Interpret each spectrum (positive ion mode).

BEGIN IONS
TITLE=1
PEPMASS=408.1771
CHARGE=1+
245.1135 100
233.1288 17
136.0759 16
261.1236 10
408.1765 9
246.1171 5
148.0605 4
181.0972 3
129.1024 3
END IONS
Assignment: [M+H]+ of C19H25N3O7; probably Tyr-Pro-Glu, NC(Cc1ccc(O)cc1)C(=O)N1CCCC1C(=O)NC(CCC(=O)O)C(=O)O or a near isomer. Observed at 0.8 min.
Structure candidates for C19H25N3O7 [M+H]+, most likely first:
  Tyr-Pro-Glu, NC(Cc1ccc(O)cc1)C(=O)N1CCCC1C(=O)NC(CCC(=O)O)C(=O)O: 0.77
  none of these: 0.23
Fragment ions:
  m/z 136.0759 C8H10NO+
  m/z 233.1288 C13H17N2O2+
  m/z 245.1135 C10H17N2O5+
  m/z 261.1236 C14H17N2O3+
  m/z 408.1765 precursor

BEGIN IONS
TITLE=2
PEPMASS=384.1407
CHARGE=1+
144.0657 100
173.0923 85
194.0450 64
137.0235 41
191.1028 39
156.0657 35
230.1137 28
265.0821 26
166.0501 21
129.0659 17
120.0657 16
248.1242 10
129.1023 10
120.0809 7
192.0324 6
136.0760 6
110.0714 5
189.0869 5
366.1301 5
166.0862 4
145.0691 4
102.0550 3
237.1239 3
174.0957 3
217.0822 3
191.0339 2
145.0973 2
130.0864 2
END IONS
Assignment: [M+H]+ of C16H21N3O8; best candidate, uncertain: CC(OC(=O)NCCCCC(N)C(=O)O)c1cc2c(cc1[N+](=O)[O-])OCO2. Observed at 1.6 min.
Structure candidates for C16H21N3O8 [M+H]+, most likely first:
  CC(OC(=O)NCCCCC(N)C(=O)O)c1cc2c(cc1[N+](=O)[O-])OCO2: 0.69
  none of these: 0.31
Fragment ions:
  m/z 110.0714 C5H8N3+
  m/z 120.0657 C4H10NO3+
  m/z 120.0809 C8H10N+
  m/z 129.0659 C5H9N2O2+
  m/z 136.0760 C8H10NO+
  m/z 137.0235 C7H5O3+
  m/z 144.0657 C6H10NO3+
  m/z 156.0657 C7H10NO3+
  m/z 166.0501 C8H8NO3+
  m/z 173.0923 C7H13N2O3+
  m/z 189.0869 C7H13N2O4+
  m/z 191.1028 C7H15N2O4+
  m/z 194.0450 C9H8NO4+
  m/z 230.1137 C9H16N3O4+
  m/z 248.1242 C9H18N3O5+
  m/z 265.0821 C12H13N2O5+
  m/z 366.1301 C16H20N3O7+ loss of H2O

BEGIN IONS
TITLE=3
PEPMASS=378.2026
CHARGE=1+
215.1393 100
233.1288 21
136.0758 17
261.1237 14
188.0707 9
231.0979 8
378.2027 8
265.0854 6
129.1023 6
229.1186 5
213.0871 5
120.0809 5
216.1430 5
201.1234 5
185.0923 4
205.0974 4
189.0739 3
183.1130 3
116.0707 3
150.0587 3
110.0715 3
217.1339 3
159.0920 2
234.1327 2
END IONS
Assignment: [M+H]+ of C19H27N3O5; probably Tyr-Pro-Val, CC(C)C(NC(=O)C1CCCN1C(=O)C(N)Cc1ccc(O)cc1)C(=O)O or a near isomer. Observed at 1.9 min.
Structure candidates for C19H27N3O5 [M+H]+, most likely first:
  Tyr-Pro-Val, CC(C)C(NC(=O)C1CCCN1C(=O)C(N)Cc1ccc(O)cc1)C(=O)O: 0.71
  none of these: 0.29
Fragment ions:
  m/z 120.0809 C8H10N+
  m/z 136.0758 C8H10NO+
  m/z 185.0923 C8H13N2O3+
  m/z 188.0707 C11H10NO2+
  m/z 201.1234 C9H17N2O3+
  m/z 213.0871 C9H13N2O4+
  m/z 215.1393 C10H19N2O3+
  m/z 229.1186 C10H17N2O4+
  m/z 231.0979 C9H15N2O5+
  m/z 233.1288 C13H17N2O2+
  m/z 261.1237 C14H17N2O3+
  m/z 378.2027 precursor

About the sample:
Organism or sample type: Streptomyces sp.
Mass spectrometer: Q Exactive
Study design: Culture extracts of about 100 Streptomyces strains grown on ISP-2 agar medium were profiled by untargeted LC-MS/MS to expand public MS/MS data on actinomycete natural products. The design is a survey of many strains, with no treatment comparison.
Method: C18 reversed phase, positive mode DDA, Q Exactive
Material: culture extract
Extract: methanol
Medium: ISP-2 agar
Time: 14 days
Dataset: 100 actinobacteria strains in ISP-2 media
